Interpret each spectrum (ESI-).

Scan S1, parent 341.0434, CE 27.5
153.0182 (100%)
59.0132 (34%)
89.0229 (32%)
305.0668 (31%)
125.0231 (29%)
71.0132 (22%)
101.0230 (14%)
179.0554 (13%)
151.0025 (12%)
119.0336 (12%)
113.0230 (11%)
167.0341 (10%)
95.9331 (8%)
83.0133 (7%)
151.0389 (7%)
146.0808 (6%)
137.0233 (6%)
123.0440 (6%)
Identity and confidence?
Likely formula C15H14O7 ([M+Cl]-, ion C15H14ClO7-).

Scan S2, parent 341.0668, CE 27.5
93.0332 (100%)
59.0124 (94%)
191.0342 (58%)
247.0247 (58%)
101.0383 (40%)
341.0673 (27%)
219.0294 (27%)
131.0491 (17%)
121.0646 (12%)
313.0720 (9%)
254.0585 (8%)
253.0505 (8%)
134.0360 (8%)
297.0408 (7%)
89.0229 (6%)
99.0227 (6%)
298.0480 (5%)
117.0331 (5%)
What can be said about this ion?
Likely formula C18H14O7 ([M-H]-, ion C18H13O7-).

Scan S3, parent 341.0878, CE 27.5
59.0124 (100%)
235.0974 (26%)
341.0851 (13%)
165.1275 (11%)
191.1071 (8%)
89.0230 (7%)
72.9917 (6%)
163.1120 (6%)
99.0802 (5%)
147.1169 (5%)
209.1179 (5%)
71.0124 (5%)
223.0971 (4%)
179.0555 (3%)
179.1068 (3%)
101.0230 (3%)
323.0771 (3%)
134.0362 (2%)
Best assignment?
Tentative composition C15H17O9-.

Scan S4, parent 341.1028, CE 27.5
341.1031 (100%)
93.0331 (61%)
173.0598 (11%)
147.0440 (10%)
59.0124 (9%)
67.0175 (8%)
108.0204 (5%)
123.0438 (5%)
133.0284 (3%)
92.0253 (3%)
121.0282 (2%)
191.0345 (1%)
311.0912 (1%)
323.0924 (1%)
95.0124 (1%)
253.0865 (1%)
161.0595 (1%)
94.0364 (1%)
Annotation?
The ion is C19H17O6-.

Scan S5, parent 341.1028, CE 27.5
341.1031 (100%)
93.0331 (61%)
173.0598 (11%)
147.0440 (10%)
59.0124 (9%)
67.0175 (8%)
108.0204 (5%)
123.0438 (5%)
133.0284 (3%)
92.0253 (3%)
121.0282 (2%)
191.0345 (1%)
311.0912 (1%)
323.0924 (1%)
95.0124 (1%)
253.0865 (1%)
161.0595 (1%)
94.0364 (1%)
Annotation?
The ion is C19H17O6-.

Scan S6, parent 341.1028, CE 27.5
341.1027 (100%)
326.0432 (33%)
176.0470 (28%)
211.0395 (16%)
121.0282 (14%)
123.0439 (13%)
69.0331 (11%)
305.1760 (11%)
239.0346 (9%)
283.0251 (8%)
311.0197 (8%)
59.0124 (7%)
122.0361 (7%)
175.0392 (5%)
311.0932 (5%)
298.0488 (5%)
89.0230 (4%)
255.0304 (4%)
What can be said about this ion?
Tentative composition C19H17O6-.

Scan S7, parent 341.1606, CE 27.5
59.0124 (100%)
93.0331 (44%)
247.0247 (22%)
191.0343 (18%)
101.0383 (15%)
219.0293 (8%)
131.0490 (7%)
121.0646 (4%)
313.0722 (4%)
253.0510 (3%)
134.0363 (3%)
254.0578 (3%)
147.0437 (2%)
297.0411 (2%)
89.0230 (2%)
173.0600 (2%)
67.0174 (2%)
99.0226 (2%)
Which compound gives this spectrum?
Tentative composition C17H25O7-.

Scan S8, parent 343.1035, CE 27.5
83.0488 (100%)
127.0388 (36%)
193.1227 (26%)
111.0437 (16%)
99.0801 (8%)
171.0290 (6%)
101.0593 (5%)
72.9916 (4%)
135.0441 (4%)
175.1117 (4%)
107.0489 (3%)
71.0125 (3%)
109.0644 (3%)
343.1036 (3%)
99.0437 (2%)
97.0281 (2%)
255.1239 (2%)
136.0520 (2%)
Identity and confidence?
Likely formula C15H20O9 ([M-H]-, ion C15H19O9-).

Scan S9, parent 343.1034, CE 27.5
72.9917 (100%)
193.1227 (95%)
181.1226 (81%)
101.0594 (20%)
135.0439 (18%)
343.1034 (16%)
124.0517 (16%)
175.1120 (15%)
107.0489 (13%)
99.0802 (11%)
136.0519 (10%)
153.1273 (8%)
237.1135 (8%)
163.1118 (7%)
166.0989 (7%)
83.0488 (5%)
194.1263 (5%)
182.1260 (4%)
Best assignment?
Likely formula C15H20O9 ([M-H]-, ion C15H19O9-).

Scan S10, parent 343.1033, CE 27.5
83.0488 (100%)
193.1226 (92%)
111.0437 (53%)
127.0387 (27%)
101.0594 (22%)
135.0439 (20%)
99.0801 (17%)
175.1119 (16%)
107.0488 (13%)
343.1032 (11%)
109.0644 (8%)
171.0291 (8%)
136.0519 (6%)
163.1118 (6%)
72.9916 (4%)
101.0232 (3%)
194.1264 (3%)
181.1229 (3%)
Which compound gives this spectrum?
Likely formula C15H20O9 ([M-H]-, ion C15H19O9-).

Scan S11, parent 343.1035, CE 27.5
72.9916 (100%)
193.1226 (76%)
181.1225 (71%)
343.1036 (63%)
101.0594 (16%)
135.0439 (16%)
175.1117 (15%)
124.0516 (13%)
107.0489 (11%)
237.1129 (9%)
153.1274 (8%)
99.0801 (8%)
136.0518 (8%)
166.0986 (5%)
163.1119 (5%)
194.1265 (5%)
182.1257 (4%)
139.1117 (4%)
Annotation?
Likely formula C15H20O9 ([M-H]-, ion C15H19O9-).

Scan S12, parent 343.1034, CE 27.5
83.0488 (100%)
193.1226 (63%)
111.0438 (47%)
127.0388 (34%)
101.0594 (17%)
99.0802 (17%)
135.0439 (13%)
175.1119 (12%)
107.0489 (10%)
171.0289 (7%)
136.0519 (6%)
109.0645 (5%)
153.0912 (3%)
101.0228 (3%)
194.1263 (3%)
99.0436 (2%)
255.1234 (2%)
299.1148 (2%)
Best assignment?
Likely formula C15H20O9 ([M-H]-, ion C15H19O9-).

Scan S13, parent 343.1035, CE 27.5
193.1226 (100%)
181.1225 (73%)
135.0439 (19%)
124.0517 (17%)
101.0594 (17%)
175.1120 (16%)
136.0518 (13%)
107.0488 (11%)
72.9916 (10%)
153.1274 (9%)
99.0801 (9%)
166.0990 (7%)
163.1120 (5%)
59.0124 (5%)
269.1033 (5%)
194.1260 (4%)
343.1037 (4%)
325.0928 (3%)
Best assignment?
Likely formula C15H20O9 ([M-H]-, ion C15H19O9-).

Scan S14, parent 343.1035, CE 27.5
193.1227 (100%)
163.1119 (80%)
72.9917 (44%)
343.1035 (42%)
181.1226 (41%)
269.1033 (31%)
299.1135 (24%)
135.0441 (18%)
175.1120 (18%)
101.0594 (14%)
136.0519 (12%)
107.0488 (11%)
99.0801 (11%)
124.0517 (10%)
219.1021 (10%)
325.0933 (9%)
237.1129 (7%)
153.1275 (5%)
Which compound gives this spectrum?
Likely formula C15H20O9 ([M-H]-, ion C15H19O9-).

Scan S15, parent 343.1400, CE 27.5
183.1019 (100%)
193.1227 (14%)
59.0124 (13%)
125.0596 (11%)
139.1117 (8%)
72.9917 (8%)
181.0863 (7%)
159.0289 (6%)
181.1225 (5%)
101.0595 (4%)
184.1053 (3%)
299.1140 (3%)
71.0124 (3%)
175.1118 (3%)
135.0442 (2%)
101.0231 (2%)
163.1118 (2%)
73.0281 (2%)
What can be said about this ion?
Likely formula C16H24O8 ([M-H]-, ion C16H23O8-).

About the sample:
Organism listed for the study: Ginkgo biloba
Acquired on: Q Exactive
Dataset: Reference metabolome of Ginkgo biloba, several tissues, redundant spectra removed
